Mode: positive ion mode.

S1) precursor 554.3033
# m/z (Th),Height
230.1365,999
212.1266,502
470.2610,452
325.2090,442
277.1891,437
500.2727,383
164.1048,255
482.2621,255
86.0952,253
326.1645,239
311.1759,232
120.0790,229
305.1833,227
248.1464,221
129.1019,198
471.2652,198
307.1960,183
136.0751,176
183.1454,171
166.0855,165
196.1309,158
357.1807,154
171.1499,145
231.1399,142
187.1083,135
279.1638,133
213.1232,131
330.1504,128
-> Neutral losses: 3 H2O to 500.2727. Fragments with one fitting formula: 86.0952 C5H12N+. Possible markers: 86.0952 (leucine or isoleucine immonium). Observed at 4.1 min.

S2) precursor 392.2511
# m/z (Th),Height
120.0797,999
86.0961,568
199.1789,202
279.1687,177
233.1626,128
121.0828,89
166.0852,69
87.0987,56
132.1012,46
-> Tentatively Leu-Ile-Phe, CCC(C)C(NC(=O)C(N)CC(C)C)C(=O)NC(Cc1ccccc1)C(=O)O or a related isomer (C21H33N3O4, [M+H]+). Observed at 4.2 min.
Candidates for C21H33N3O4 [M+H]+, with the chance of each: Leu-Leu-Phe, CC(C)CC(N)C(=O)NC(CC(C)C)C(=O)NC(Cc1ccccc1)C(=O)O: 0.14 | Ile-Leu-Phe, CCC(C)C(N)C(=O)NC(CC(C)C)C(=O)NC(Cc1ccccc1)C(=O)O: 0.05 | Ile-Ile-Phe, CCC(C)C(N)C(=O)NC(C(=O)NC(Cc1ccccc1)C(=O)O)C(C)CC: 0.04 | Leu-Ile-Phe, CCC(C)C(NC(=O)C(N)CC(C)C)C(=O)NC(Cc1ccccc1)C(=O)O: 0.03 | something else: 0.74
Fragment ions: 279.1687: C15H23N2O3+ | 233.1626: C14H21N2O+ | 199.1789: C11H23N2O+ | 166.0852: C9H12NO2+ | 132.1012: C6H14NO2+ | 120.0797: C8H10N+ | 86.0961: C5H12N+

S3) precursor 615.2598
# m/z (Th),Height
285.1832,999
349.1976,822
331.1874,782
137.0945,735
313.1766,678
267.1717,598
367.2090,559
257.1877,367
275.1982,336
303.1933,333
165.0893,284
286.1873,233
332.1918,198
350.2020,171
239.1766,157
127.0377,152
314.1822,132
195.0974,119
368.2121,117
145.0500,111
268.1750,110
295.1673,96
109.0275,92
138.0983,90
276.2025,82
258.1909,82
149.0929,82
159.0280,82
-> Likely formula C29H42O14 ([M+H]+, ion C29H43O14+). Observed at 4.2 min.
Fragment ions: 367.2090: C20H31O6+ | 349.1976: C20H29O5+ | 331.1874: C20H27O4+ | 313.1766: C20H25O3+ | 303.1933: C19H27O3+ | 295.1673: C20H23O2+ | 285.1832: C19H25O2+ | 275.1982: C18H27O2+ | 267.1717: C19H23O+ | 257.1877: C18H25O+ | 239.1766: C18H23+ | 165.0893: C10H13O2+ | 159.0280: C6H7O5+ | 145.0500: C6H9O4+ | 137.0945: C9H13O+ | 127.0377: C6H7O3+ | 109.0275: C6H5O2+

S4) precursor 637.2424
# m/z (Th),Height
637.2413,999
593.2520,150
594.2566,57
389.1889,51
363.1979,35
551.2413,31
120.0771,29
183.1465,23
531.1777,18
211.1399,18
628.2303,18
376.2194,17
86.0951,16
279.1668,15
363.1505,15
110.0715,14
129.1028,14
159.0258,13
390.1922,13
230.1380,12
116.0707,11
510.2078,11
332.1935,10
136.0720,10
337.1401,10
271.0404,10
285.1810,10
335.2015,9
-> Neutral losses: CO2 to 593.2520, C3H2O3 to 551.2413. Fragments with one fitting formula: 129.1028 C6H13N2O+, 116.0707 C5H10NO2+, 86.0951 C5H12N+. Observed at 4.2 min.

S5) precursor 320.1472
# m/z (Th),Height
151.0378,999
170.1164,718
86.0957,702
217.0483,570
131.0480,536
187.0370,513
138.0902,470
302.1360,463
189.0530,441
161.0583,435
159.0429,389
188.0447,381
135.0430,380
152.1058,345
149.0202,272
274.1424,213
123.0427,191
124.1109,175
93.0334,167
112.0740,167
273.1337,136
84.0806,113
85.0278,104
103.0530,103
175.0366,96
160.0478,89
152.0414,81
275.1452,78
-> [M+H]+ of C17H21NO5; best candidate, uncertain: O=C(C=CC(O)C(O)c1ccc2c(c1)OCO2)N1CCCCC1. Observed at 4.3 min.
Candidates for C17H21NO5 [M+H]+, with the chance of each: O=C(C=CC(O)C(O)c1ccc2c(c1)OCO2)N1CCCCC1: 0.56 | O=C(C(O)C(O)C=Cc1ccc2c(c1)OCO2)N1CCCCC1: 0.08 | something else: 0.36
Fragment ions: 302.1360: C17H20NO4+ | 274.1424: C16H20NO3+ | 217.0483: C12H9O4+ | 189.0530: C11H9O3+ | 187.0370: C11H7O3+ | 170.1164: C9H16NO2+ | 161.0583: C10H9O2+ | 159.0429: C10H7O2+ | 152.1058: C9H14NO+ | 151.0378: C8H7O3+ | 138.0902: C8H12NO+ | 135.0430: C8H7O2+ | 131.0480: C9H7O+ | 124.1109: C8H14N+ | 123.0427: C7H7O2+ | 112.0740: C6H10NO+ | 103.0530: C8H7+ | 93.0334: C6H5O+ | 86.0957: C5H12N+ | 85.0278: C4H5O2+ | 84.0806: C5H10N+

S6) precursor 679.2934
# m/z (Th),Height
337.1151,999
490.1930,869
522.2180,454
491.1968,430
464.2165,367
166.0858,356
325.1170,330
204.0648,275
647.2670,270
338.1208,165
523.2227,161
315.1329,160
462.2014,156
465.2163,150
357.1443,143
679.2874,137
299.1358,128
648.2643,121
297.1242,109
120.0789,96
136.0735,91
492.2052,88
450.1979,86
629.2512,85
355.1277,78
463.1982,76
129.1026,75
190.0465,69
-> [M+H]+ of C35H42N4O10; best candidate, uncertain: Hv-NCC-1, COC(=O)C1C(=O)c2c([nH]c(Cc3[nH]c(C=O)c(C)c3CCO)c2C)C1c1[nH]c(CC2NC(=O)C(C(O)CO)=C2C)c(C)c1CCC(=O)O. Likely class: Tetrapyrroles and derivatives. Observed at 4.3 min.
Candidates for C35H42N4O10 [M+H]+, with the chance of each: Hv-NCC-1, COC(=O)C1C(=O)c2c([nH]c(Cc3[nH]c(C=O)c(C)c3CCO)c2C)C1c1[nH]c(CC2NC(=O)C(C(O)CO)=C2C)c(C)c1CCC(=O)O: 0.68 | something else: 0.32
Fragment ions: 679.2874: C35H43N4O10+ precursor | 647.2670: C34H39N4O9+ | 490.1930: C27H28N3O6+ | 462.2014: C26H28N3O5+ | 355.1277: C19H19N2O5+ | 325.1170: C18H17N2O4+ | 315.1329: C17H19N2O4+ | 204.0648: C11H10NO3+ | 166.0858: C9H12NO2+ | 129.1026: C6H13N2O+

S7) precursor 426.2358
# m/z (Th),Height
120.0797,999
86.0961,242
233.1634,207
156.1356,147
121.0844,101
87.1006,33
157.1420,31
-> Tentatively Leu-Phe-Phe, CC(C)CC(N)C(=O)NC(Cc1ccccc1)C(=O)NC(Cc1ccccc1)C(=O)O or a related isomer (C24H31N3O4, [M+H]+). Observed at 4.4 min.
Candidates for C24H31N3O4 [M+H]+, with the chance of each: Phe-Leu-Phe, CC(C)CC(NC(=O)C(N)Cc1ccccc1)C(=O)NC(Cc1ccccc1)C(=O)O: 0.25 | Leu-Phe-Phe, CC(C)CC(N)C(=O)NC(Cc1ccccc1)C(=O)NC(Cc1ccccc1)C(=O)O: 0.14 | Phe-Phe-Leu, CC(C)CC(NC(=O)C(Cc1ccccc1)NC(=O)C(N)Cc1ccccc1)C(=O)O: 0.04 | Phe-Ile-Phe, CCC(C)C(NC(=O)C(N)Cc1ccccc1)C(=O)NC(Cc1ccccc1)C(=O)O: 0.03 | something else: 0.54
Fragment ions: 233.1634: C14H21N2O+ | 120.0797: C8H10N+ | 86.0961: C5H12N+

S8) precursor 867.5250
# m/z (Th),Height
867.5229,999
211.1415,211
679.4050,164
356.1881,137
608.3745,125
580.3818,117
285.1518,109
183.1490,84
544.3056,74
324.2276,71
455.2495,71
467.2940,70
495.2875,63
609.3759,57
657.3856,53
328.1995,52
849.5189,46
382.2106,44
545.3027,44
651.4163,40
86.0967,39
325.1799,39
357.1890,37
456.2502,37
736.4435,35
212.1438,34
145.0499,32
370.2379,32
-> Neutral losses: H2O to 849.5189. Fragments with one fitting formula: 86.0967 C5H12N+. Possible markers: 86.0967 (leucine or isoleucine immonium). Observed at 4.5 min.

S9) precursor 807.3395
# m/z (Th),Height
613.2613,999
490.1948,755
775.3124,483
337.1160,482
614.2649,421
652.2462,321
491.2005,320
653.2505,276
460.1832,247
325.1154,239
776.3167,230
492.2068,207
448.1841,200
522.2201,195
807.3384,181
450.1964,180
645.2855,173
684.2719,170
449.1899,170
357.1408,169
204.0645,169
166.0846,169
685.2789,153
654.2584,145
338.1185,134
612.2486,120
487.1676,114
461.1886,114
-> Tentatively C=CC1=C(C)C(Cc2[nH]c(C3c4[nH]c(Cc5[nH]c(C=O)c(C)c5CCOC5OC(CO)C(O)C(O)C5O)c(C)c4C(=O)C3C(=O)OC)c(CCC(=O)O)c2C)NC1=O or a related isomer (C41H50N4O13, [M+H]+). Observed at 4.6 min.
Candidates for C41H50N4O13 [M+H]+, with the chance of each: C=CC1=C(C)C(Cc2[nH]c(C3c4[nH]c(Cc5[nH]c(C=O)c(C)c5CCOC5OC(CO)C(O)C(O)C5O)c(C)c4C(=O)C3C(=O)OC)c(CCC(=O)O)c2C)NC1=O: 0.62 | something else: 0.38
Fragment ions: 807.3384: C41H51N4O13+ precursor | 775.3124: C40H47N4O12+ | 654.2584: C33H40N3O11+ | 522.2201: C28H32N3O7+ | 490.1948: C27H28N3O6+ | 460.1832: C26H26N3O5+ | 450.1964: C19H32NO11+ | 449.1899: C22H29N2O8+ | 448.1841: C25H26N3O5+ | 325.1154: C18H17N2O4+ | 204.0645: C11H10NO3+ | 166.0846: C9H12NO2+

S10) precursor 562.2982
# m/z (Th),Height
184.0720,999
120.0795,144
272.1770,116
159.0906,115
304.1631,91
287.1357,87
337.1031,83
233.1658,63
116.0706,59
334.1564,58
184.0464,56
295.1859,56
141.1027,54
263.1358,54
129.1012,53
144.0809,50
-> Fragments with one fitting formula: 159.0906 C10H11N2+, 144.0809 C10H10N+, 141.1027 C7H13N2O+, 116.0706 C5H10NO2+. Observed at 4.7 min.

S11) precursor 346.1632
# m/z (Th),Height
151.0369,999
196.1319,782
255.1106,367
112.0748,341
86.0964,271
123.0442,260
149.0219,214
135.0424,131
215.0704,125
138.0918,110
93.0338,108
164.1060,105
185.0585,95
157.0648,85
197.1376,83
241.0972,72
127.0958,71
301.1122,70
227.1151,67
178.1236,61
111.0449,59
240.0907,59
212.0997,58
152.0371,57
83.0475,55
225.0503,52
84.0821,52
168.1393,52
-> Likely formula C19H23NO5 ([M+H]+, ion C19H24NO5+). Observed at 4.7 min.
Candidates for C19H23NO5 [M+H]+, with the chance of each: O=C(C=CC=CC(O)C(O)c1ccc2c(c1)OCO2)N1CCCCC1 (in silico): 0.17 | something else: 0.83
Fragment ions: 215.0704: C13H11O3+ | 196.1319: C11H18NO2+ | 185.0585: C12H9O2+ | 164.1060: C10H14NO+ | 157.0648: C11H9O+ | 149.0219: C8H5O3+ | 138.0918: C8H12NO+ | 135.0424: C8H7O2+ | 123.0442: C7H7O2+ | 112.0748: C6H10NO+ | 93.0338: C6H5O+ | 86.0964: C5H12N+ | 83.0475: C5H7O+

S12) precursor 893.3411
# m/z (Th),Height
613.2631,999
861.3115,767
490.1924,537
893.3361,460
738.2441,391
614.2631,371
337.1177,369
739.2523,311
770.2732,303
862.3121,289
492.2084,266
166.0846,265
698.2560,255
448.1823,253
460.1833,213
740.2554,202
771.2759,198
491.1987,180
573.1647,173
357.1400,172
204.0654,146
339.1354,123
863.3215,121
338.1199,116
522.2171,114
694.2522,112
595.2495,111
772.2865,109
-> Likely formula C44H52N4O16 ([M+H]+, ion C44H53N4O16+). Observed at 4.7 min.
Candidates for C44H52N4O16 [M+H]+, with the chance of each: C=CC1=C(C)C(Cc2[nH]c(C3c4[nH]c(Cc5[nH]c(C=O)c(C)c5CCOC5OC(COC(=O)CC(=O)O)C(O)C(O)C5O)c(C)c4C(=O)C3C(=O)OC)c(CCC(=O)O)c2C)NC1=O (in silico): 0.15 | something else: 0.85
Fragment ions: 893.3361: C44H53N4O16+ precursor | 861.3115: C43H49N4O15+ | 772.2865: C37H46N3O15+ | 771.2759: C41H43N2O13+ | 740.2554: C37H42NO15+ | 739.2523: C38H43O15+ | 738.2441: C36H40N3O14+ | 694.2522: C35H40N3O12+ | 460.1833: C26H26N3O5+ | 339.1354: C24H19O2+ | 204.0654: C11H10NO3+ | 166.0846: C9H12NO2+

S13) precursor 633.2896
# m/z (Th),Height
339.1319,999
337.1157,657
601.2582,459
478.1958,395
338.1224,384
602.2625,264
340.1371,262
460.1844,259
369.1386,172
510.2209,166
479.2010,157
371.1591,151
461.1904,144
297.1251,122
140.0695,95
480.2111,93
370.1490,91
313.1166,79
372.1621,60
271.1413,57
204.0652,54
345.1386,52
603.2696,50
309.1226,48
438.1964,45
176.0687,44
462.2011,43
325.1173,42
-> [M+H]+ of C34H40N4O8; best candidate, uncertain: C=CC1=C(C)C(Cc2[nH]c(C3c4[nH]c(CC5NC(=O)C(C)=C5CCO)c(C)c4C(=O)C3C(=O)OC)c(CCC(=O)O)c2C)NC1=O. Observed at 4.8 min.
Candidates for C34H40N4O8 [M+H]+, with the chance of each: C=CC1=C(C)C(Cc2[nH]c(C3c4[nH]c(CC5NC(=O)C(C)=C5CCO)c(C)c4C(=O)C3C(=O)OC)c(CCC(=O)O)c2C)NC1=O: 0.66 | something else: 0.34
Fragment ions: 601.2582: C33H37N4O7+ | 510.2209: C27H32N3O7+ | 460.1844: C26H26N3O5+ | 438.1964: C31H24N3+ | 371.1591: C20H23N2O5+ | 370.1490: C17H24NO8+ | 369.1386: C15H21N4O7+ | 339.1319: C19H19N2O4+ | 338.1224: C16H20NO7+ | 337.1157: C19H17N2O4+ | 325.1173: C18H17N2O4+ | 313.1166: C17H17N2O4+ | 309.1226: C18H17N2O3+ | 297.1251: C22H17O+ | 271.1413: C16H19N2O2+ | 204.0652: C11H10NO3+ | 140.0695: C7H10NO2+

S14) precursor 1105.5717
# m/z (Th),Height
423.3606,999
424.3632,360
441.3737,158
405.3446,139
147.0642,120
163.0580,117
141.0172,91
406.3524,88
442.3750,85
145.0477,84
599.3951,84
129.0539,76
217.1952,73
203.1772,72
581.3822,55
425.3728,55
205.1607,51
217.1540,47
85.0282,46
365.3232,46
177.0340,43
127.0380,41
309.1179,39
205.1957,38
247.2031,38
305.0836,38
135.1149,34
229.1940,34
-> Tentatively CC1OC(OC2C(OC3C(OC4C(OC5CCC6(C)C(CCC7(C)C6CC=C6C8CC(C)(C)CC(O)C8(C)CCC67C)C5(C)CO)OC(C(=O)O)C(O)C4O)OC(CO)C(O)C3O)OC(CO)C(O)C2O)C(O)C(O)C1O or a related isomer (C54H88O23, [M+H]+). Observed at 4.8 min.
Candidates for C54H88O23 [M+H]+, with the chance of each: Primulic acid, CC1OC(OC2C(OC3CCC4(C)C(CCC5(C)C4CC=C4C6CC(C)(C)CCC6(CO)C(O)CC45C)C3(C)C)OC(C(=O)O)C(OC3OC(COC4OC(CO)C(O)C(O)C4O)C(O)C(O)C3O)C2O)C(O)C(O)C1O: 0.09 | CC1OC(OC2C(OC3OC(CO)C(O)C(O)C3OC3OC(CO)C(O)C(O)C3O)OC(C(=O)OC3CCC4(C)C(CCC5(C)C4CC=C4C6CC(C)(C)CCC6(CO)C(O)CC45C)C3(C)C)C(O)C2O)C(O)C(O)C1O: 0.07 | CC1OC(OC2C(OC3C(OC4C(OC5CCC6(C)C(CCC7(C)C6CC=C6C8CC(C)(C)CC(O)C8(C)CCC67C)C5(C)CO)OC(C(=O)O)C(O)C4O)OC(CO)C(O)C3O)OC(CO)C(O)C2O)C(O)C(O)C1O: 0.05 | Comploside II, CC1OC(OC2C(OC3C(OC4CCC5(C)C(CCC6(C)C5CC=C5C7CC(C)(C)CC(OC8OC(CO)C(O)C(O)C8O)C7(C)CCC56C)C4(C)CO)OC(C(=O)O)C(O)C3O)OC(CO)C(O)C2O)C(O)C(O)C1O: 0.05 | something else: 0.74
Fragment ions: 441.3737: C30H49O2+ | 425.3728: C30H49O+ | 423.3606: C30H47O+ | 217.1952: C16H25+ | 203.1772: C15H23+ | 147.0642: C6H11O4+ | 145.0477: C6H9O4+ | 141.0172: C6H5O4+ | 129.0539: C6H9O3+ | 127.0380: C6H7O3+ | 85.0282: C4H5O2+

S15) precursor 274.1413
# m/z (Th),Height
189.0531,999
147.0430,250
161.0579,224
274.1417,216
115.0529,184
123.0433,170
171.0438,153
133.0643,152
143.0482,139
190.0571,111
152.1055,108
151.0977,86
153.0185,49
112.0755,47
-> [M+H]+ of C16H19NO3; best candidate, uncertain: O=C(C=CC=Cc1ccc(O)c(O)c1)N1CCCCC1. Observed at 4.8 min.
Candidates for C16H19NO3 [M+H]+, with the chance of each: O=C(C=CC=Cc1ccc(O)c(O)c1)N1CCCCC1: 0.65 | O=C(C=CC=Cc1cccc(O)c1O)N1CCCCC1 (in silico): 0.03 | something else: 0.32
Fragment ions: 274.1417: C16H20NO3+ precursor | 189.0531: C11H9O3+ | 171.0438: C11H7O2+ | 161.0579: C10H9O2+ | 152.1055: C9H14NO+ | 147.0430: C9H7O2+ | 143.0482: C10H7O+ | 133.0643: C9H9O+ | 123.0433: C7H7O2+ | 115.0529: C9H7+ | 112.0755: C6H10NO+

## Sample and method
Source given for the study: food fermentation metagenome
Mass spectrometer: maXis
Preparation in this study: Standard ethanol extraction; C18 reversed-phase UHPLC, Bruker maXis Impact, positive polarity data-dependent LC-MS/MS.
This injection: dose: 10 uL injection; extract: ethanol; method: maXis Impact, C18 RP-UHPLC, positive mode LC-MS/MS
Title: GFOP - Food - Plate4 fermented
